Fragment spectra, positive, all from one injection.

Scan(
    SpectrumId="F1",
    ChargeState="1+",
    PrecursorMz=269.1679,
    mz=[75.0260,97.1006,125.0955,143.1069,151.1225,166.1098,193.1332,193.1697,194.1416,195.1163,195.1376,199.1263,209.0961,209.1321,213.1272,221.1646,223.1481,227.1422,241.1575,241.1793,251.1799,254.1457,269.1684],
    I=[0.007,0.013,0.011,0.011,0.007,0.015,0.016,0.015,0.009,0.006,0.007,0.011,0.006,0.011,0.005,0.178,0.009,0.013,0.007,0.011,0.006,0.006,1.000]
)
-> Best ion formula, uncertain: C14H25N2OS+. Estimated probability 0.51. RT 16.8 min.
Peaks: 75.0260 C3H7S+; 97.1006 C7H13+; 125.0955 C8H13O+; 151.1225 C9H15N2+; 193.1332 C11H17N2O+; 193.1697 C12H21N2+; 199.1263 C10H19N2S+; 221.1646 C13H21N2O+; 269.1684 precursor

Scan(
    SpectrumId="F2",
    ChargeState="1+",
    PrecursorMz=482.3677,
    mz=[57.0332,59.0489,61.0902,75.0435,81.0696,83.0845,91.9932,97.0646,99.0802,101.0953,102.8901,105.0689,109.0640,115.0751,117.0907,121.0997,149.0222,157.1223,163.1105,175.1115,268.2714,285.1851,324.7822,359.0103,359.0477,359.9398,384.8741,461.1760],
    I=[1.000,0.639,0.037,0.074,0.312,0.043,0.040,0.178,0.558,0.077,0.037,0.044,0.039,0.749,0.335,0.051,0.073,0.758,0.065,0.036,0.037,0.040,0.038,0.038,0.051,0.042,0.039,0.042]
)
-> C24H52NO8+; most likely C24H48O8 as [M+NH4]+. No structure assigned. Class: Organooxygen compounds. Estimated probability 0.88. RT 16.8 min.
Possible structures for C24H48O8 [M+NH4]+ (probability): C=CCOCC(C)OCC(C)OCC(C)OCC(C)OCC(C)OCC(C)OCC(C)O (in silico) 22%; something else 78%
Peaks: 57.0332 C3H5O+; 59.0489 C3H7O+; 75.0435 C3H7O2+; 81.0696 C6H9+; 83.0845 C6H11+; 97.0646 C6H9O+; 99.0802 C6H11O+; 101.0953 C6H13O+; 105.0689 C8H9+; 115.0751 C6H11O2+; 117.0907 C6H13O2+; 149.0222 C8H5O3+; 157.1223 C9H17O2+; 163.1105 C11H15O+

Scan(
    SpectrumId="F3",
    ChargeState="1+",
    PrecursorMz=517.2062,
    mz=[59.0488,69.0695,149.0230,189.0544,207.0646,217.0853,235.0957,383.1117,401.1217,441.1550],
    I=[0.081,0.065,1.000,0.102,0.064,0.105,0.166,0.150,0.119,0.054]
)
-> C27H33O10+; most likely C27H32O10 as [M+H]+. No structure assigned. Estimated probability 0.73. RT 16.9 min.
Peaks: 59.0488 C3H7O+; 69.0695 C5H9+; 149.0230 C8H5O3+; 189.0544 C11H9O3+; 207.0646 C11H11O4+; 217.0853 C13H13O3+; 235.0957 C13H15O4+; 383.1117 C21H19O7+; 401.1217 C21H21O8+; 441.1550 C24H25O8+

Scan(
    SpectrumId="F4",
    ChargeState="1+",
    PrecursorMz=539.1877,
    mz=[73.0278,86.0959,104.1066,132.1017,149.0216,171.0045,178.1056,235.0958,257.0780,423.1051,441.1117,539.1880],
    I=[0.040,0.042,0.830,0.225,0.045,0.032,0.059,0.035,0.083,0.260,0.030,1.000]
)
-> Composition C27H32NaO10+; not identified further. This scan alone may not settle the call. RT 16.9 min.

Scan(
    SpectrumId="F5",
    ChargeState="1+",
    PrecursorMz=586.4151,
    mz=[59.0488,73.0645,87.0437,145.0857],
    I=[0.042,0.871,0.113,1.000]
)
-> C28H60NO11+; most likely C28H56O11 as [M+NH4]+. No structure assigned. Estimated probability 0.77. RT 16.9 min.
Peaks: 59.0488 C3H7O+; 73.0645 C4H9O+; 87.0437 C4H7O2+; 145.0857 C7H13O3+

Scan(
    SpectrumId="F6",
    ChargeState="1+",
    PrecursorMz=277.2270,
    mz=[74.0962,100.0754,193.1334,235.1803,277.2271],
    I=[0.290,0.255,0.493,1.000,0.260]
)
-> [M+H]+ of C17H28N2O; best candidate, uncertain: 3-[2,6-di(propan-2-yl)phenyl]-1,1-diethylurea, CCN(CC)C(=O)Nc1c(C(C)C)cccc1C(C)C. Class: Benzene and substituted derivatives. Estimated probability 0.66. RT 17.0 min.
Possible structures for C17H28N2O [M+H]+ (probability): 3-[2,6-di(propan-2-yl)phenyl]-1,1-diethylurea, CCN(CC)C(=O)Nc1c(C(C)C)cccc1C(C)C 66%; something else 34%
Peaks: 74.0962 C4H12N+; 100.0754 C5H10NO+; 193.1334 C11H17N2O+; 235.1803 C14H23N2O+; 277.2271 precursor

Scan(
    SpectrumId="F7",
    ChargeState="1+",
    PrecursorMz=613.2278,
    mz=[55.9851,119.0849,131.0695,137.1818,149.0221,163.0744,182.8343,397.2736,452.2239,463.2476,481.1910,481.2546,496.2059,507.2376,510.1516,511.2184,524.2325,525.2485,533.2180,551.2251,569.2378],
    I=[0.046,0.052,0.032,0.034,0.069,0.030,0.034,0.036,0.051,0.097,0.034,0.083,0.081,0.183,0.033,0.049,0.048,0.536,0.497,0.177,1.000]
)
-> Precursor loses CO2 to 569.2378. By mass alone: 119.0849 C9H11+. No formula scored well. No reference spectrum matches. RT 17.0 min.

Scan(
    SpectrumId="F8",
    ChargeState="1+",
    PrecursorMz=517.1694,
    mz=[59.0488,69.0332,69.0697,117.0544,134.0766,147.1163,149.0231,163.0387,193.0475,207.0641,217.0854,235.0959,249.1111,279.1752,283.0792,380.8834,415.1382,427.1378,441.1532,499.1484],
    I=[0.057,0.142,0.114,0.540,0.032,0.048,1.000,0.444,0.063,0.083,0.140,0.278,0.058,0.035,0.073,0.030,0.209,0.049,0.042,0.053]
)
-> C26H29O11+; most likely C26H28O11 as [M+H]+. No structure assigned. Estimated probability 0.84. RT 17.1 min.
Peaks: 59.0488 C3H7O+; 69.0332 C4H5O+; 69.0697 C5H9+; 117.0544 C5H9O3+; 147.1163 C11H15+; 149.0231 C8H5O3+; 163.0387 C9H7O3+; 207.0641 C11H11O4+; 217.0854 C13H13O3+; 235.0959 C13H15O4+; 249.1111 C14H17O4+; 415.1382 C22H23O8+; 427.1378 C23H23O8+; 441.1532 C24H25O8+

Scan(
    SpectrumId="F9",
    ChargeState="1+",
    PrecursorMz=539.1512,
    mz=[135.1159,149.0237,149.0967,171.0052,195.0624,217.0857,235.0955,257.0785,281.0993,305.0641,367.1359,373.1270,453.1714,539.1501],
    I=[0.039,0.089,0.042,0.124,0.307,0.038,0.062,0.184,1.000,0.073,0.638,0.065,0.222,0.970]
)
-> C26H28NaO11+; most likely C26H28O11 as [M+Na]+. No structure assigned. Estimated probability 0.84. RT 17.1 min.
Possible structures for C26H28O11 [M+Na]+ (probability): O=C1OCCOCCOCCOC(=O)c2ccccc2C(=O)OCCOCCOC(=O)c2ccccc21 (in silico) 10%; something else 90%
Peaks: 149.0237 C8H5O3+; 149.0967 C10H13O+; 195.0624 C8H12NaO4+; 235.0955 C13H15O4+; 257.0785 C13H14NaO4+; 281.0993 C12H18NaO6+; 305.0641 C15H13O7+; 373.1270 C20H21O7+; 539.1501 precursor

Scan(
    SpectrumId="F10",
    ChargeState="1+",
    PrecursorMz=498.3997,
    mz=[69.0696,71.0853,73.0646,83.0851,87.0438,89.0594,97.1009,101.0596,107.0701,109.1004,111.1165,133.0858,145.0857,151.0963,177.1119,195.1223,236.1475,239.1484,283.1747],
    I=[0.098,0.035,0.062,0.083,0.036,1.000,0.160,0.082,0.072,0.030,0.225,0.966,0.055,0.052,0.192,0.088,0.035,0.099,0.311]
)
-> Best ion formula, uncertain: C25H56NO8+. Estimated probability 0.67. RT 17.1 min.
Possible structures for C25H52O8 [M+NH4]+ (probability): OCCCCCCCCCCCCCOCCOCCOCCOCCOCCOCCO (in silico) 9%; CCCCCCCCCCCC(O)COCCOCCOCCOCCOCCOCCO (in silico) 3%; something else 88%
Peaks: 69.0696 C5H9+; 73.0646 C4H9O+; 83.0851 C6H11+; 89.0594 C4H9O2+; 97.1009 C7H13+; 101.0596 C5H9O2+; 107.0701 C4H11O3+; 111.1165 C8H15+; 133.0858 C6H13O3+; 145.0857 C7H13O3+; 151.0963 C6H15O4+; 177.1119 C8H17O4+; 195.1223 C8H19O5+; 239.1484 C10H23O6+; 283.1747 C12H27O7+

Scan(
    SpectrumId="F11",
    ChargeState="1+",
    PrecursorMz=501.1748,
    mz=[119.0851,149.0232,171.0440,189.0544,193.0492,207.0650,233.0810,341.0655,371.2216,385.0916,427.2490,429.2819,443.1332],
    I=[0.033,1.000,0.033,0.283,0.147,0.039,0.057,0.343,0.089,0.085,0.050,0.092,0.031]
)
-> C26H29O10+; most likely C26H28O10 as [M+H]+. No structure assigned. Estimated probability 0.82. RT 17.1 min.
Peaks: 149.0232 C8H5O3+; 189.0544 C11H9O3+; 193.0492 C10H9O4+; 233.0810 C13H13O4+; 341.0655 C18H13O7+; 385.0916 C20H17O8+

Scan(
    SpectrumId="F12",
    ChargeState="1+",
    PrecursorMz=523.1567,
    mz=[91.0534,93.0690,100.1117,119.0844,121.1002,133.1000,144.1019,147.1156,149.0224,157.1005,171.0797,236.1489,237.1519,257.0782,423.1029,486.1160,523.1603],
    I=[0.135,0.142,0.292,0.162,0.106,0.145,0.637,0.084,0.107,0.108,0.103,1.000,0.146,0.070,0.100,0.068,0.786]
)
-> Best ion formula, uncertain: C26H28NaO10+. This scan alone may not settle the call. RT 17.1 min.

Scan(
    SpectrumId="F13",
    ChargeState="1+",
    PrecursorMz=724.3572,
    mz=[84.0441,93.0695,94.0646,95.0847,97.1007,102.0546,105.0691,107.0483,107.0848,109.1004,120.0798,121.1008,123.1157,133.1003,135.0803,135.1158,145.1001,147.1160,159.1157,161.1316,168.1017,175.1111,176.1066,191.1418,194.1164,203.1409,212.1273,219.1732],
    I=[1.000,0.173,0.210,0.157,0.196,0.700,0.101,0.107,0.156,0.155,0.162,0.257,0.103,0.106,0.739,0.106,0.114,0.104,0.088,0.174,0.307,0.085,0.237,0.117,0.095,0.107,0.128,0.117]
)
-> By mass alone: 168.1017 C9H14NO2+, 135.0803 C9H11O+, 121.1008 C9H13+, 107.0848 C8H11+, 102.0546 C4H8NO2+, 97.1007 C7H13+, 94.0646 C6H8N+, 93.0695 C7H9+, 84.0441 C4H6NO+. No formula scored well. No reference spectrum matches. RT 17.2 min.

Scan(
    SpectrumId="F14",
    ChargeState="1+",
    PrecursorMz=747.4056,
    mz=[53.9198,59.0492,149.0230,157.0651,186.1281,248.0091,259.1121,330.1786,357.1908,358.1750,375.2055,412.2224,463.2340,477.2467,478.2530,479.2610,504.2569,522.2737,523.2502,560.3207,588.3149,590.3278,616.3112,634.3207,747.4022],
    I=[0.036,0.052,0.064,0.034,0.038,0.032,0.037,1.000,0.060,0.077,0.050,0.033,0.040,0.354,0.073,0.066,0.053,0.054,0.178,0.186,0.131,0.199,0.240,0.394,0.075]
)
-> C38H56N6NaO8+; most likely C38H56N6O8 as [M+Na]+. No structure assigned. Estimated probability 0.82. RT 17.4 min.
Peaks: 59.0492 C3H7O+; 149.0230 C8H5O3+; 330.1786 C16H25N3NaO3+; 358.1750 C19H24N3O4+; 375.2055 C24H27N2O2+; 588.3149 C31H43N5NaO5+; 590.3278 C28H47N4NaO8+•; 747.4022 precursor

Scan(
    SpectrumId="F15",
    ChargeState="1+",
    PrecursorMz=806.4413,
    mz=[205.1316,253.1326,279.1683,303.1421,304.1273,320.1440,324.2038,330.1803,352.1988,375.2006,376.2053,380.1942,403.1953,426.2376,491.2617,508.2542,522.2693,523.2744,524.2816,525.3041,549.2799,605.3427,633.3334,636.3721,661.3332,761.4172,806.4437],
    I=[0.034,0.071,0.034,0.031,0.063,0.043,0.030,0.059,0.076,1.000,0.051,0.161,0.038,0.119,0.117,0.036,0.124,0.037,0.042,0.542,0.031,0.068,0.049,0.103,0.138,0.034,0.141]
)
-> C40H61N7NaO9+; most likely C40H61N7O9 as [M+Na]+. No structure assigned. Estimated probability 0.73. RT 17.4 min.
Peaks: 253.1326 C16H17N2O+; 304.1273 C14H15N7Na+; 330.1803 C18H24N3O3+; 352.1988 C19H27N3NaO2+; 380.1942 C20H27N3NaO3+; 806.4437 precursor

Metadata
Source given for the study: environmental samples
MS platform: Q Exactive
Preparation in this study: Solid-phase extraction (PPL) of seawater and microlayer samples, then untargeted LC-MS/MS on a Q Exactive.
This injection: material: dissolved organic matter; setting: seaspray mesocosm; extract: solid-phase extraction (PPL)
Study: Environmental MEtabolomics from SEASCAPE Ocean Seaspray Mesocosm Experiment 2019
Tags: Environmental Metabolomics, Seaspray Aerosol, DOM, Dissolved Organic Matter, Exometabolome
